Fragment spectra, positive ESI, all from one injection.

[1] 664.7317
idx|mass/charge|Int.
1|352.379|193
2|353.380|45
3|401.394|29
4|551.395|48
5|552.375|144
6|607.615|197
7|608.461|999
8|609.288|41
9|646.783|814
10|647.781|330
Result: Likely inorganic or metal-containing ion. Retention 1802 s.

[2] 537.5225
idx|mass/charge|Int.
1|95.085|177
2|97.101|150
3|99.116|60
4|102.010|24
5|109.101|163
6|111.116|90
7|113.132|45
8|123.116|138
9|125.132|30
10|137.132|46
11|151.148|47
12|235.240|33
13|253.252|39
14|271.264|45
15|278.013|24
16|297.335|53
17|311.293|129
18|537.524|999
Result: Tentative formulas, best first: C35H69O3+ (score 0.84, explains 75%). If right, neutral C35H68O3, [M+H]+. If C35H69O3+: fragments: 311.293 C20H39O2+, 253.252 C17H33O+, 151.148 C11H19+, 137.132 C10H17+, 125.132 C9H17+, 123.116 C9H15+, 113.132 C8H17+, 111.116 C8H15+, 109.101 C8H13+, 99.116 C7H15+, 97.101 C7H13+, 95.085 C7H11+. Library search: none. Retention 1803 s.

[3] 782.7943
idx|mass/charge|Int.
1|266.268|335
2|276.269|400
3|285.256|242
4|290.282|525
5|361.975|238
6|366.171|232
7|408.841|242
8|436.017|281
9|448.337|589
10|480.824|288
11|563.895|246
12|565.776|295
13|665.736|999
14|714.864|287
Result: Tentative composition C50H104NO4+. This ion alone may not settle the call. Retention 1804 s.

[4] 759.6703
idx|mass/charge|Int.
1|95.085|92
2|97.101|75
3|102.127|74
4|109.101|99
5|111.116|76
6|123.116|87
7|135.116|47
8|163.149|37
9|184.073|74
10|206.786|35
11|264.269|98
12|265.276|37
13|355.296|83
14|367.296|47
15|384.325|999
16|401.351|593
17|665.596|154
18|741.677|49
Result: By mass alone: 123.116 C9H15+, 111.116 C8H15+, 109.101 C8H13+, 102.127 C6H16N+, 97.101 C7H13+, 95.085 C7H11+. Tentative formulas, best first: C44H92N2O5P+ (score 0.10, explains 88%). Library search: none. Retention 1806 s.

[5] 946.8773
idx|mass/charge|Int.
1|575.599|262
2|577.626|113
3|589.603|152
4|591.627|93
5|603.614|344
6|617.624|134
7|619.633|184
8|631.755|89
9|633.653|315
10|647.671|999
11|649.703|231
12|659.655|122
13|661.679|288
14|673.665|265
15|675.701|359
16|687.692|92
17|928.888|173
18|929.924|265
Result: Tentative composition C60H116NO6+. Retention 1808 s.

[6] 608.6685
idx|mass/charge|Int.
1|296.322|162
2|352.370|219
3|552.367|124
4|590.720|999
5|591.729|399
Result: Tentative composition C41H86NO+. A better scan would help confirm this. Retention 1808 s.

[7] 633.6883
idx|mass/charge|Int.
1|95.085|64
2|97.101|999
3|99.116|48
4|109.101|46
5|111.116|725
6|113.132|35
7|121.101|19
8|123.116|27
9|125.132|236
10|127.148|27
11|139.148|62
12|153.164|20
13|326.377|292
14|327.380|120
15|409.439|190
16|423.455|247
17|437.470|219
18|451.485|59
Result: C44H89O+; most likely C44H88O as [M+H]+. No structure assigned. Retention 1808 s.
Chance of each structure for C44H88O [M+H]+: 2-dotetracontyloxirane, CCCCCCCCCCCCCCCCCCCCCCCCCCCCCCCCCCCCCCCCCCC1CO1 0.04; tetratetracontan-22-one, CCCCCCCCCCCCCCCCCCCCCCC(=O)CCCCCCCCCCCCCCCCCCCCC 0.04; something else 0.92
Peaks: 451.485 C31H63O+; 437.470 C30H61O+; 423.455 C29H59O+; 409.439 C28H57O+; 139.148 C10H19+; 125.132 C9H17+; 111.116 C8H15+; 109.101 C8H13+; 99.116 C7H15+; 97.101 C7H13+; 95.085 C7H11+

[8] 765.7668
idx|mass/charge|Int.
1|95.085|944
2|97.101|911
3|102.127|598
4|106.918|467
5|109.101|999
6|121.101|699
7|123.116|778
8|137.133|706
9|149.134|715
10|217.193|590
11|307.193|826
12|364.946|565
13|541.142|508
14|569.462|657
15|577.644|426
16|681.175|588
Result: Tentative composition C50H101O4+. A better scan would help confirm this. Retention 1811 s.

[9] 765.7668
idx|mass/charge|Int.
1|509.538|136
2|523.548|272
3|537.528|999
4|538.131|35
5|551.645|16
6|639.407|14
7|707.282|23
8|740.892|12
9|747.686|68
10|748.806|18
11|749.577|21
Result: Tentative composition C50H101O4+. A better scan would help confirm this. Retention 1811 s.

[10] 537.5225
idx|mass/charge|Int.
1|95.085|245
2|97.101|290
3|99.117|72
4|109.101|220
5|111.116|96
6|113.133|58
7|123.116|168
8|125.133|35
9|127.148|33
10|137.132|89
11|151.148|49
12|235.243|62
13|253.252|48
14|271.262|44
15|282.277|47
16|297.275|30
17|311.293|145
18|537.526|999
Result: Tentative formulas, best first: C35H69O3+ (score 0.82, explains 75%). If right, neutral C35H68O3, [M+H]+. If C35H69O3+: main product ions: 311.293 C20H39O2+, 271.262 C17H35O2+, 253.252 C17H33O+, 151.148 C11H19+, 137.132 C10H17+, 127.148 C9H19+, 125.133 C9H17+, 123.116 C9H15+, 113.133 C8H17+, 111.116 C8H15+, 109.101 C8H13+, 99.117 C7H15+, 97.101 C7H13+, 95.085 C7H11+. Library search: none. Retention 1812 s.

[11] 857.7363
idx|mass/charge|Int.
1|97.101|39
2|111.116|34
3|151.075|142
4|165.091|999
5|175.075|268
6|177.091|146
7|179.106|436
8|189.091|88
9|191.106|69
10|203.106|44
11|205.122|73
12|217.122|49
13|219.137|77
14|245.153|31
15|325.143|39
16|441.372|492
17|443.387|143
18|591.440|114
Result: By mass alone: 165.091 C10H13O2+, 151.075 C9H11O2+. No confident formula. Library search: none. Retention 1812 s.

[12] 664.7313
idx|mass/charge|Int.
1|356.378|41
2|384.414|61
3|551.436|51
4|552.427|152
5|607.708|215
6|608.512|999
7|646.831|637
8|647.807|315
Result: Likely inorganic or metal-containing ion. Retention 1813 s.

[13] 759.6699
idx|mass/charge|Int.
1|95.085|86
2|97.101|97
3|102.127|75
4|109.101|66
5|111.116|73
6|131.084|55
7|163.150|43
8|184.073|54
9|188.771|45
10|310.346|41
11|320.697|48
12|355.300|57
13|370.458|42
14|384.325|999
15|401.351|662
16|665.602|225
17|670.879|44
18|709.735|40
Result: By mass alone: 111.116 C8H15+, 109.101 C8H13+, 102.127 C6H16N+, 97.101 C7H13+, 95.085 C7H11+. No confident formula. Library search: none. Retention 1814 s.

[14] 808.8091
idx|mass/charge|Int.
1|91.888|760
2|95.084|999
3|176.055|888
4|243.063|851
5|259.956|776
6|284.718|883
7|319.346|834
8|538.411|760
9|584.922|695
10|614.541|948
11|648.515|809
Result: Tentative composition C52H106NO4+. A better scan would help confirm this. Retention 1815 s.

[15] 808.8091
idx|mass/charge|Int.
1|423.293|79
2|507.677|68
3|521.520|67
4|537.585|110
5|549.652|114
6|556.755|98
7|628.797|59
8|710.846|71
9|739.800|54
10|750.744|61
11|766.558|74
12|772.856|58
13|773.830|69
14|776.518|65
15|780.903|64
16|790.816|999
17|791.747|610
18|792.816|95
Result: Tentative composition C52H106NO4+. A better scan would help confirm this. Retention 1815 s.

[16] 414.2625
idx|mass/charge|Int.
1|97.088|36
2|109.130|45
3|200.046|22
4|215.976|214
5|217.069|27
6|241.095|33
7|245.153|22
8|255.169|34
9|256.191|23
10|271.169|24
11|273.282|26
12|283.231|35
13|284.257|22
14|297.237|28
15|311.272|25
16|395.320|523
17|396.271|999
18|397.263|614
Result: Composition C25H36NO4+; not identified further. A better scan would help confirm this. Retention 1817 s.

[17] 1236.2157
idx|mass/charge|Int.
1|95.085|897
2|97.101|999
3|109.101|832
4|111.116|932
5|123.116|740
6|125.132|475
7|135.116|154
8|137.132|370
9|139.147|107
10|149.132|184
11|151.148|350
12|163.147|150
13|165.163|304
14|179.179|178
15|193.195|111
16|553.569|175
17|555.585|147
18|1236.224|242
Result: By mass alone: 165.163 C12H21+, 163.147 C12H19+, 151.148 C11H19+, 149.132 C11H17+, 139.147 C10H19+, 137.132 C10H17+, 135.116 C10H15+, 125.132 C9H17+, 123.116 C9H15+, 111.116 C8H15+, 109.101 C8H13+, 97.101 C7H13+, 95.085 C7H11+. No confident formula. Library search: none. Retention 1819 s.

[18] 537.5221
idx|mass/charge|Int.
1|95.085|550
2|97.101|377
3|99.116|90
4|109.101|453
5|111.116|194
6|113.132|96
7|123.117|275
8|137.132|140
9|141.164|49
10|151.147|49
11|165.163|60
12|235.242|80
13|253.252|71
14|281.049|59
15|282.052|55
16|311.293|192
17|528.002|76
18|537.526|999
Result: Tentative formulas, best first: C35H69O3+ (score 0.86, explains 80%). If right, neutral C35H68O3, [M+H]+. If C35H69O3+: main product ions: 311.293 C20H39O2+, 253.252 C17H33O+, 235.242 C17H31+, 165.163 C12H21+, 151.147 C11H19+, 141.164 C10H21+, 137.132 C10H17+, 123.117 C9H15+, 113.132 C8H17+, 111.116 C8H15+, 109.101 C8H13+, 99.116 C7H15+, 97.101 C7H13+, 95.085 C7H11+. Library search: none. Retention 1822 s.

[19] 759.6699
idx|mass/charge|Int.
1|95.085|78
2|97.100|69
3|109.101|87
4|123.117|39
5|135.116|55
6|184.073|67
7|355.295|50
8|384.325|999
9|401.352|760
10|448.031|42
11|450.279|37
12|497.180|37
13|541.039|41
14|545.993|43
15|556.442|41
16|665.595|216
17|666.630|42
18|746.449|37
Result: By mass alone: 135.116 C10H15+, 109.101 C8H13+, 97.100 C7H13+, 95.085 C7H11+. Tentative formulas, best first: C44H92N2O5P+ (score 0.15, explains 74%). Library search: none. Retention 1823 s.

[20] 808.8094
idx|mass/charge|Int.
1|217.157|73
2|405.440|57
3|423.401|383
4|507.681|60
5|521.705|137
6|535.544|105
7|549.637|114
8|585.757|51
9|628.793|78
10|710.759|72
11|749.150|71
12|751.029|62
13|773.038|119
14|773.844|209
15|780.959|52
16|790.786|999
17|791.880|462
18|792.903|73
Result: Tentative composition C52H106NO4+. A better scan would help confirm this. Retention 1824 s.

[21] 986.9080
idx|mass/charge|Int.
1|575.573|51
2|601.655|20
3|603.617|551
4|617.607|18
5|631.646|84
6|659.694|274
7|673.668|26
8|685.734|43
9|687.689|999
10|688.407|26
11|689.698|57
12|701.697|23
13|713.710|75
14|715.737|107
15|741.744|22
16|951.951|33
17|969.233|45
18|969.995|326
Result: Tentative composition C63H120NO6+. Retention 1825 s.

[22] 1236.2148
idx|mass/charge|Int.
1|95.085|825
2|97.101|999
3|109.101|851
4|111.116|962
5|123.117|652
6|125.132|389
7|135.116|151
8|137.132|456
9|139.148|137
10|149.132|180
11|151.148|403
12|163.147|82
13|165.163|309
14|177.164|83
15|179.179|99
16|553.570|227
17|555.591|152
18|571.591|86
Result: By mass alone: 165.163 C12H21+, 163.147 C12H19+, 151.148 C11H19+, 149.132 C11H17+, 139.148 C10H19+, 137.132 C10H17+, 135.116 C10H15+, 125.132 C9H17+, 123.117 C9H15+, 111.116 C8H15+, 109.101 C8H13+, 97.101 C7H13+, 95.085 C7H11+. No confident formula. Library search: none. Retention 1827 s.

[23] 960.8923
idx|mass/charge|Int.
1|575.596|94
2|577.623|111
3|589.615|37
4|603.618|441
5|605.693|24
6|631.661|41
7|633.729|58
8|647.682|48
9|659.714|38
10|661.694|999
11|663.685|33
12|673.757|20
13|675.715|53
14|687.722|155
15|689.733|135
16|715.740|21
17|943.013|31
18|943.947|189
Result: Tentative composition C61H118NO6+. Retention 1830 s.

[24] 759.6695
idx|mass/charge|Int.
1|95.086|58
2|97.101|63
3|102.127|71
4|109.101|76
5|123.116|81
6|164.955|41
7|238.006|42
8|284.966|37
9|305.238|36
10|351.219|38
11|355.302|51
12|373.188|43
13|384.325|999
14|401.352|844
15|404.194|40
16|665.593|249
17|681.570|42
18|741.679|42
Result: By mass alone: 123.116 C9H15+, 109.101 C8H13+, 102.127 C6H16N+, 97.101 C7H13+. No confident formula. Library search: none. Retention 1832 s.

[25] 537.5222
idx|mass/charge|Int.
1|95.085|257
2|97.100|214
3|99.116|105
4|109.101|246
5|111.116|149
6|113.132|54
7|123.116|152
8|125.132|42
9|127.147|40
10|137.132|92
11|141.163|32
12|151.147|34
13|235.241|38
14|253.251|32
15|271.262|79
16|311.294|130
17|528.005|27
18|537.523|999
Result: Tentative formulas, best first: C35H69O3+ (score 0.89, explains 91%). If right, neutral C35H68O3, [M+H]+. If C35H69O3+: assigned ions: 311.294 C20H39O2+, 271.262 C17H35O2+, 253.251 C17H33O+, 235.241 C17H31+, 151.147 C11H19+, 141.163 C10H21+, 137.132 C10H17+, 127.147 C9H19+, 125.132 C9H17+, 123.116 C9H15+, 113.132 C8H17+, 111.116 C8H15+, 109.101 C8H13+, 99.116 C7H15+, 97.100 C7H13+, 95.085 C7H11+. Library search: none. Retention 1832 s.

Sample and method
Source given for the study: soil microbial community
Mass spectrometer: LTQ Orbitrap Velos Pro
This injection: treatment: rewetting with water to 19% gravimetric water; method: LC-MS/MS positive mode, reversed-phase lipidomics; material: arid grassland soil; time: 30 min after wet-up
Study: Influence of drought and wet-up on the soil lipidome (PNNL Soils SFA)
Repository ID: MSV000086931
